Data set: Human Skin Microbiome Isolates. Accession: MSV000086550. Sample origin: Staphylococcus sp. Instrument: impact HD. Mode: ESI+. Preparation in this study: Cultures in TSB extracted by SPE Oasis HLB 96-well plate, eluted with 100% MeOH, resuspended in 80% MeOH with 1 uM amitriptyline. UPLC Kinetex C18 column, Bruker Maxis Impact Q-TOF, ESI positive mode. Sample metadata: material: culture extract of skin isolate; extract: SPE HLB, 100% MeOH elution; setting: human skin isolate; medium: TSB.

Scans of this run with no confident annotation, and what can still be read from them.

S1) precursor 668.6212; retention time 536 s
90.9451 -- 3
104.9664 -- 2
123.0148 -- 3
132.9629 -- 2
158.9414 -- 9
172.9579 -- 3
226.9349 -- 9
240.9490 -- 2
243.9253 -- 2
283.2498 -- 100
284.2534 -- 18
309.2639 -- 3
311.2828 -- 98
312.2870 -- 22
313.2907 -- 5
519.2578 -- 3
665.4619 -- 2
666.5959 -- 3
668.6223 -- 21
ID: Tentative formulas, best first: C41H82NO5+ 0.29. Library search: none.

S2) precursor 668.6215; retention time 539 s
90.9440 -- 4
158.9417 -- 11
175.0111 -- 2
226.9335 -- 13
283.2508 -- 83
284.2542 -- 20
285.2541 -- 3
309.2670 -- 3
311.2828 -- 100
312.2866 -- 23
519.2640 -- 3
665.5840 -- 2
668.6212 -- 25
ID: Tentative formulas, best first: C41H82NO5+ 0.35. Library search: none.

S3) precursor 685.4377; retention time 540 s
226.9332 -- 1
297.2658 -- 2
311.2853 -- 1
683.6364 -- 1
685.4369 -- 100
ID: Ion formula probably C42H63NaO4P+. Another ion of the same compound would help confirm this.

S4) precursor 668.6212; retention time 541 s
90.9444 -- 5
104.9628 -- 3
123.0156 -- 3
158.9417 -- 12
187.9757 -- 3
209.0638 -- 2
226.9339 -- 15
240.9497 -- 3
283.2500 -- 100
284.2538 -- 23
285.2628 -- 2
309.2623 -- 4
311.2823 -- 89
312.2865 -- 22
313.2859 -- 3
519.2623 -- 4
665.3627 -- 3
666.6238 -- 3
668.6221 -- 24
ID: Tentative formulas, best first: C41H82NO5+ 0.22. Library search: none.

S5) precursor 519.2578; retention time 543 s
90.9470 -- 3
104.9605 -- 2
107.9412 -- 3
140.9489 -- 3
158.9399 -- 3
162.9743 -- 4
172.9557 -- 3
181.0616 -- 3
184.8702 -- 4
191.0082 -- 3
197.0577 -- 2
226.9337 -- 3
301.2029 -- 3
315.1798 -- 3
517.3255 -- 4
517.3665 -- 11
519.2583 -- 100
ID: Ion formula probably C27H34F3N4O3+. This scan alone may not settle the call.

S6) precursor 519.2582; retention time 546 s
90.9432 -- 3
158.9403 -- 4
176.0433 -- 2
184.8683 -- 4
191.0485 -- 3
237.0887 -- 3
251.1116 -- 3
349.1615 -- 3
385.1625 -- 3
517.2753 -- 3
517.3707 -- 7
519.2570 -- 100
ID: Ion formula probably C26H40NaO9+. This scan alone may not settle the call.

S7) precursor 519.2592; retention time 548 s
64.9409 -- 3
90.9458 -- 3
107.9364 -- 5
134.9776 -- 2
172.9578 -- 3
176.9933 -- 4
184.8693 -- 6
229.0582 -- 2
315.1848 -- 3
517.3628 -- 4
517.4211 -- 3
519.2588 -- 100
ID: Ion formula probably C26H40NaO9+. This scan alone may not settle the call.

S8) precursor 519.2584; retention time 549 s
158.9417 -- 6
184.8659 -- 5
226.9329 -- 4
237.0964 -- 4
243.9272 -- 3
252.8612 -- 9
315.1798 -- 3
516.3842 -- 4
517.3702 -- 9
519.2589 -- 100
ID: Ion formula probably C26H40NaO9+. This scan alone may not settle the call.

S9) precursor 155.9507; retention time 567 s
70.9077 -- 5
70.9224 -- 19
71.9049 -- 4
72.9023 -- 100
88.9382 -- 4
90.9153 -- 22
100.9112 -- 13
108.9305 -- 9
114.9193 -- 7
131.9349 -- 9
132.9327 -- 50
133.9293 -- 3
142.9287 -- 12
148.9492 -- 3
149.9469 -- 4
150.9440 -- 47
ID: Reads as inorganic or metal-containing ion. Estimated probability 0.80.

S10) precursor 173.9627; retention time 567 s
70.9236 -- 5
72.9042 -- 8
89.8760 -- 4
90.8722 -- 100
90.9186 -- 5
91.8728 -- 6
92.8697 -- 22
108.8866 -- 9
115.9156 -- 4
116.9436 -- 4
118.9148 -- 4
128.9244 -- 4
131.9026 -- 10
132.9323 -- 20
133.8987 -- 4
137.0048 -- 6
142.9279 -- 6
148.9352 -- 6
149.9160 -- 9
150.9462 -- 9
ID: Reads as inorganic or metal-containing ion. Estimated probability 0.80.

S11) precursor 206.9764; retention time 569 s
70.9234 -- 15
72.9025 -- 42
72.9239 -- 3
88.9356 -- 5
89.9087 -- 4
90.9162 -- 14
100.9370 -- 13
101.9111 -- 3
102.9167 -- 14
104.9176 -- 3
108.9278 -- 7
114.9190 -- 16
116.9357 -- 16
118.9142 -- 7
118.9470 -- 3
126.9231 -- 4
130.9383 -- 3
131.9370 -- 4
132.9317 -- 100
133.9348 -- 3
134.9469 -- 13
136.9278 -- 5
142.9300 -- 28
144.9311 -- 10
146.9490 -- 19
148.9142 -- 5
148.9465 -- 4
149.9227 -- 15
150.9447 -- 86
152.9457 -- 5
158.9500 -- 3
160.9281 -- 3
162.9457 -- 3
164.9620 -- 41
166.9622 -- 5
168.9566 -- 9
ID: Reads as inorganic or metal-containing ion. Estimated probability 0.80.

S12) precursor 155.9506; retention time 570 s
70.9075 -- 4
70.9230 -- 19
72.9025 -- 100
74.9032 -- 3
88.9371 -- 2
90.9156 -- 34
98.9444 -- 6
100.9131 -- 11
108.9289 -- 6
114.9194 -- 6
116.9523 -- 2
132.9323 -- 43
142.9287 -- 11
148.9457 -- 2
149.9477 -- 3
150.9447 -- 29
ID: Reads as inorganic or metal-containing ion. Estimated probability 0.80.

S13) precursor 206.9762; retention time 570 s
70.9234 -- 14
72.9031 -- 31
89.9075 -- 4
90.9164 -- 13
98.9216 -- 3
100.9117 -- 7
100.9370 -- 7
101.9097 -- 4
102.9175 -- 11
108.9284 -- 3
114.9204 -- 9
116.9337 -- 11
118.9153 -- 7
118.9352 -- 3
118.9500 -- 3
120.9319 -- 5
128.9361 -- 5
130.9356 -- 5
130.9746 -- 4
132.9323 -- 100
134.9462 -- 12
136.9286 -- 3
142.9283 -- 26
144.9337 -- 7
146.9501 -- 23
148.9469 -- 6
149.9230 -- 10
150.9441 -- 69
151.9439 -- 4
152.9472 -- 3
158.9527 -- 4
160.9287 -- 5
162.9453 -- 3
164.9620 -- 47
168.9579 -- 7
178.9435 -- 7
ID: Reads as inorganic or metal-containing ion. Estimated probability 0.80.

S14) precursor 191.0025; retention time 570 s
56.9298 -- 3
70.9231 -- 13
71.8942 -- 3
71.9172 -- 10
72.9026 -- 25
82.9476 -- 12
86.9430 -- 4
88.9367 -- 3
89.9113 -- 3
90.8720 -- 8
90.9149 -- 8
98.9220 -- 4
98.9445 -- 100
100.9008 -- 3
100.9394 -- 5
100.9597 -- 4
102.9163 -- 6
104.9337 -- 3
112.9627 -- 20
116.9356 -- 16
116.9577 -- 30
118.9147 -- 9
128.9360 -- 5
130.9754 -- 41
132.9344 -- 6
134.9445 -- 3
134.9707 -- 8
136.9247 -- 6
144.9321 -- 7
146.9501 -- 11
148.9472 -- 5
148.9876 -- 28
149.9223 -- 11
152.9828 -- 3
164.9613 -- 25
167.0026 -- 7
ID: Reads as inorganic or metal-containing ion. Estimated probability 0.80.

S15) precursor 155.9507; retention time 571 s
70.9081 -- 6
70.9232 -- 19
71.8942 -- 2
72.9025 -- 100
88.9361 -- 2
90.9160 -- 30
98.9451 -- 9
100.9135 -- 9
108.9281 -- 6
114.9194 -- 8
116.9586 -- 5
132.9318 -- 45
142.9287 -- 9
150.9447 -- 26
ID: Reads as inorganic or metal-containing ion. Estimated probability 0.80.

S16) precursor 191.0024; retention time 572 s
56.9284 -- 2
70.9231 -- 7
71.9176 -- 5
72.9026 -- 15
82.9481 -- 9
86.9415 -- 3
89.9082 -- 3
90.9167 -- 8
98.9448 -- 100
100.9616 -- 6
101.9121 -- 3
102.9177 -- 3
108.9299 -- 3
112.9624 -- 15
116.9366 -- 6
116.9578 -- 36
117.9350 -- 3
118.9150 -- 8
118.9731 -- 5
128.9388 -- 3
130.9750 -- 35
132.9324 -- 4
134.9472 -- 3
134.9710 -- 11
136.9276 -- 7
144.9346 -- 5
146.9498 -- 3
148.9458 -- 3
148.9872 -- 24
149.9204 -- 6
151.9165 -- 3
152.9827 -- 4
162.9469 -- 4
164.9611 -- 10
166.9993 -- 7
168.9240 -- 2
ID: Reads as inorganic or metal-containing ion. Estimated probability 0.80.
